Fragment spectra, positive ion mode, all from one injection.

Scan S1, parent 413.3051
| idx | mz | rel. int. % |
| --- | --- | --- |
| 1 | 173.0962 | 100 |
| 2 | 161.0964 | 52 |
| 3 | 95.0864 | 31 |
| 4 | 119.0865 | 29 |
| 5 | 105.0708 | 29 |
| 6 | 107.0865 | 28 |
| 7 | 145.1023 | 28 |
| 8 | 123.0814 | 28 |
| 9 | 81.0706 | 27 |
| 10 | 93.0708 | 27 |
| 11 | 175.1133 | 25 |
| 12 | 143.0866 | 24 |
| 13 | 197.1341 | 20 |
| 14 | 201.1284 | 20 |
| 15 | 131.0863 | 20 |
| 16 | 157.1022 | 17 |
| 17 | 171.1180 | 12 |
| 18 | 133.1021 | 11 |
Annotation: [M+H]+ of C27H40O3; best candidate, uncertain: Calcipotriol, C=C1C(=CC=C2CCCC3(C)C2CCC3C(C)C=CC(O)C2CC2)CC(O)CC1O. Class: Steroids and steroid derivatives. Retention time: 11.3 min.
Possible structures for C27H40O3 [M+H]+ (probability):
Calcipotriol, C=C1C(=CC=C2CCCC3(C)C2CCC3C(C)C=CC(O)C2CC2)CC(O)CC1O (0.67)
none of these (0.33)
Annotated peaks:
81.0706 C6H9+
93.0708 C7H9+
95.0864 C7H11+
105.0708 C8H9+
107.0865 C8H11+
119.0865 C9H11+
123.0814 C8H11O+
131.0863 C10H11+
133.1021 C10H13+
143.0866 C11H11+
145.1023 C11H13+
157.1022 C12H13+
161.0964 C11H13O+
171.1180 C13H15+
173.0962 C12H13O+
201.1284 C14H17O+

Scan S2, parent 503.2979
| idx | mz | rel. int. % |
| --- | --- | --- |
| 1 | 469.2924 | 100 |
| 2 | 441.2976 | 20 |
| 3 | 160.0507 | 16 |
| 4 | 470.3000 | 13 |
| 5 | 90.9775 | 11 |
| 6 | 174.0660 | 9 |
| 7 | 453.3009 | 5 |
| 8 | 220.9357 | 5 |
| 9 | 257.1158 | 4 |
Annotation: Likely formula C27H44O7 ([M+Na]+, ion C27H44NaO7+). Retention time: 11.4 min.

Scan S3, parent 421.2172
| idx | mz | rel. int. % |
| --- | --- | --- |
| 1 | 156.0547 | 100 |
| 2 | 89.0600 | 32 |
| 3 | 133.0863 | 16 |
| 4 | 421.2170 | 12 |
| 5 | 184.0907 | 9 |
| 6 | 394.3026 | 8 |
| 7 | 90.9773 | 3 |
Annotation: Fragments with one fitting formula: 133.0863 C6H13O3+, 89.0600 C4H9O2+. No formula scored well. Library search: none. Retention time: 11.4 min.

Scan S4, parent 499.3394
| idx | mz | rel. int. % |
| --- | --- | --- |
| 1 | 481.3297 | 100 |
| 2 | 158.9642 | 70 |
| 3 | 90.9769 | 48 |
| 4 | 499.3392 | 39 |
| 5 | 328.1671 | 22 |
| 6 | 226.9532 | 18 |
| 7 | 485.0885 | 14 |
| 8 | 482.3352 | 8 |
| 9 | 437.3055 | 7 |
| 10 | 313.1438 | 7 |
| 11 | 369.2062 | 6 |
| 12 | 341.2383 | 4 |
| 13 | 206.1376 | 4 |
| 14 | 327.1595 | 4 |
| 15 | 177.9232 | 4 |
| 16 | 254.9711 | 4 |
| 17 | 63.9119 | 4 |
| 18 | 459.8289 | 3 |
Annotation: Likely formula C29H48O5 ([M+Na]+, ion C29H48NaO5+). Retention time: 11.4 min.

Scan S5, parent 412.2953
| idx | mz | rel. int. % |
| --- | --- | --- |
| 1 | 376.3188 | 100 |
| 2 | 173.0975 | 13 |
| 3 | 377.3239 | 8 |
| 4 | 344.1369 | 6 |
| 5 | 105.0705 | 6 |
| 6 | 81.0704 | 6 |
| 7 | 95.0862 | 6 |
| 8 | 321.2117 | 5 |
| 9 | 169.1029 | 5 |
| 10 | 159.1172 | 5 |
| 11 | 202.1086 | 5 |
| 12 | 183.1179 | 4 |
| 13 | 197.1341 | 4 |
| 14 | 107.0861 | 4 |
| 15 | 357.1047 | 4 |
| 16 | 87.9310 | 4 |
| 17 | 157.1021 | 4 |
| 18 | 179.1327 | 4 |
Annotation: Losses from the precursor: HCl to 376.3188. Fragments with one fitting formula: 159.1172 C12H15+, 105.0705 C8H9+, 95.0862 C7H11+, 81.0704 C6H9+. No formula scored well. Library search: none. Retention time: 11.4 min.

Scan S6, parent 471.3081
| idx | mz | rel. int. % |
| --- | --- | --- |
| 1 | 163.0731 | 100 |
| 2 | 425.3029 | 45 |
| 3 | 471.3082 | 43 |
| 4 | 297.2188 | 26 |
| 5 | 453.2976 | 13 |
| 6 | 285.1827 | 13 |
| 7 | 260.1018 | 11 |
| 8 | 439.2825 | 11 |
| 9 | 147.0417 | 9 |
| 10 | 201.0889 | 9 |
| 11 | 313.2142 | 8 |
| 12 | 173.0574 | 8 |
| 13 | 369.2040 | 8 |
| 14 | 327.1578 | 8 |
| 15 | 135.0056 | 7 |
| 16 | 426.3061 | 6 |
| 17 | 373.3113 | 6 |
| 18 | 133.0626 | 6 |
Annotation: Losses from the precursor: H2O to 453.2976, CH4O to 439.2825, CH2O2 to 425.3029. Candidate ion formulas, none certain: C27H44NaO5+ (score 0.36, explains 96%). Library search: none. Retention time: 11.5 min.

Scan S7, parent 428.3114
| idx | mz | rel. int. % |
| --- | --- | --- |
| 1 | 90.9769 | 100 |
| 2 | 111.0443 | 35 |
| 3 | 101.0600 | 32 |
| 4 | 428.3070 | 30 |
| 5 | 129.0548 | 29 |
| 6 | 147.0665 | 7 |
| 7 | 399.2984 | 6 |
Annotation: Fragments with one fitting formula: 147.0665 C7H7N4+, 129.0548 C6H9O3+, 111.0443 C6H7O2+, 101.0600 C5H9O2+. No formula scored well. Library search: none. Retention time: 11.6 min.

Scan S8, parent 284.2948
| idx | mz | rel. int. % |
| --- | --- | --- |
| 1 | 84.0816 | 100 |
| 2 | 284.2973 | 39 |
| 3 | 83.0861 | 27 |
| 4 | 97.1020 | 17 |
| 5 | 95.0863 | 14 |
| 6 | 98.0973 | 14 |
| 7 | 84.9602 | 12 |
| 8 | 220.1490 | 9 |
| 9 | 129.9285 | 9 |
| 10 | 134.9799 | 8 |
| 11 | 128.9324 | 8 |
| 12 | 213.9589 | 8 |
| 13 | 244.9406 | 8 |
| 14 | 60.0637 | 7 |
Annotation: Likely formula C18H37NO ([M+H]+, ion C18H38NO+). Retention time: 11.6 min.
Annotated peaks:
83.0861 C6H11+
84.0816 C5H10N+
95.0863 C7H11+
97.1020 C7H13+
98.0973 C6H12N+
284.2973 C18H38NO+ precursor

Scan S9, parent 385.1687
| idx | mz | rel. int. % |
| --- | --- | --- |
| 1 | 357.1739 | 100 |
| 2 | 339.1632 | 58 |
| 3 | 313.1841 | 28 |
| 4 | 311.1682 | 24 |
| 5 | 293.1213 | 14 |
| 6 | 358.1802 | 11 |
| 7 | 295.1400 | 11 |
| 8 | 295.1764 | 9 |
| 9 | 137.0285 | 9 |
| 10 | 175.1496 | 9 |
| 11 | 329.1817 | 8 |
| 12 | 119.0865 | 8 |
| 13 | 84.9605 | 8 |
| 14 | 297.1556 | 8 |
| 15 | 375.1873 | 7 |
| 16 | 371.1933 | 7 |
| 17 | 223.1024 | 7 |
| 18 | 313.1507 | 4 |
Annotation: Losses from the precursor: CO to 357.1739, CH2O2 to 339.1632, C2H2O3 to 311.1682. No formula scored well. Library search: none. Retention time: 11.7 min.

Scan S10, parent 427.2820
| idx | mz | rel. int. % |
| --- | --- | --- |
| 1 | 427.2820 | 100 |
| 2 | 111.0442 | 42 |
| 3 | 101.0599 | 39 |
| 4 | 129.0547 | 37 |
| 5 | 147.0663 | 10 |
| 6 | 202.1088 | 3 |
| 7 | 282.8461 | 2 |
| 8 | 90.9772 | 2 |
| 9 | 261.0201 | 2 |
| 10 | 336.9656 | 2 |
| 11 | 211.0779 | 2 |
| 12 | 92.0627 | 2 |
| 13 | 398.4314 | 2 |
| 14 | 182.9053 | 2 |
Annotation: Candidate ion formulas, none certain: C20H44O7P+ (score 0.61, explains 57%); C25H40NaO4+ (score 0.10, explains 57%). Top candidate: [M+H]+ of C20H43O7P. Assuming C20H44O7P+: fragments: 147.0663 C6H11O4+, 129.0547 C6H9O3+, 111.0442 C6H7O2+, 101.0599 C5H9O2+. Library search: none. Retention time: 11.8 min.

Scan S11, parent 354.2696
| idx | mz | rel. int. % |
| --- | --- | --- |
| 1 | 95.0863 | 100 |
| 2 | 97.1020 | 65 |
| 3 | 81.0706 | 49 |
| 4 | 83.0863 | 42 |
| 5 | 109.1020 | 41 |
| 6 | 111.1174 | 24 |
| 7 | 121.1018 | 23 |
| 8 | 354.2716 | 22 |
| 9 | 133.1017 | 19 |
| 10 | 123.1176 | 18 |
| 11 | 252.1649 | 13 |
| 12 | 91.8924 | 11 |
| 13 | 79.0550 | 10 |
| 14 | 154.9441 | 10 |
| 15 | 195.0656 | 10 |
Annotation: Fragments with one fitting formula: 133.1017 C10H13+, 123.1176 C9H15+, 121.1018 C9H13+, 111.1174 C8H15+. No formula scored well. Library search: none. Retention time: 11.8 min.

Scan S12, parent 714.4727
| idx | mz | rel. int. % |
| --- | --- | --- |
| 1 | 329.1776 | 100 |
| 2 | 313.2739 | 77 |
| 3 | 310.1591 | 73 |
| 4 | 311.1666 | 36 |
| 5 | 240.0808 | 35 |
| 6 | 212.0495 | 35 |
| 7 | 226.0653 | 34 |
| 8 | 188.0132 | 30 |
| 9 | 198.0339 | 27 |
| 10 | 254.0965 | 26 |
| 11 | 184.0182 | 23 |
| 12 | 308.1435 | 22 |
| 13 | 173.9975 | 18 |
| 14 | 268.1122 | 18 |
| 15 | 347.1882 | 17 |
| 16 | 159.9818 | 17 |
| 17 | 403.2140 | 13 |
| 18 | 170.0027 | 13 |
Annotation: No formula scored well. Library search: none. Retention time: 12.0 min.

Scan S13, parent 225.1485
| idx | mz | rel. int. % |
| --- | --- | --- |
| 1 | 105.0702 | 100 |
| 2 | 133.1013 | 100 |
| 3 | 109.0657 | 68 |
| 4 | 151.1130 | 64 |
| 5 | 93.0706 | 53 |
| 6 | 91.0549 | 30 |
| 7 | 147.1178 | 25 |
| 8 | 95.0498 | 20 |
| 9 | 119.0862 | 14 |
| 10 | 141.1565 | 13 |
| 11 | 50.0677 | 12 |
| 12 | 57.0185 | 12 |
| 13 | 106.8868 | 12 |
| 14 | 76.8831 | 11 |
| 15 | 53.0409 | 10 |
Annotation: [M+H]+ of C13H20O3, probably Methyl jasmonate, CCC=CCC1C(=O)CCC1CC(=O)OC. Class: Fatty Acyls. Retention time: 13.6 min.
Possible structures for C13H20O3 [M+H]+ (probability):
Methyl jasmonate, CCC=CCC1C(=O)CCC1CC(=O)OC (0.85)
none of these (0.15)
Annotated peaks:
91.0549 C7H7+
93.0706 C7H9+
95.0498 C6H7O+
105.0702 C8H9+
109.0657 C7H9O+
119.0862 C9H11+
133.1013 C10H13+ loss of C3H8O3
147.1178 C11H15+ loss of C2H6O3
151.1130 C10H15O+ (*C1CCC(=O)C1CC=CCC)

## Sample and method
Instrument: Thermo Fusion
This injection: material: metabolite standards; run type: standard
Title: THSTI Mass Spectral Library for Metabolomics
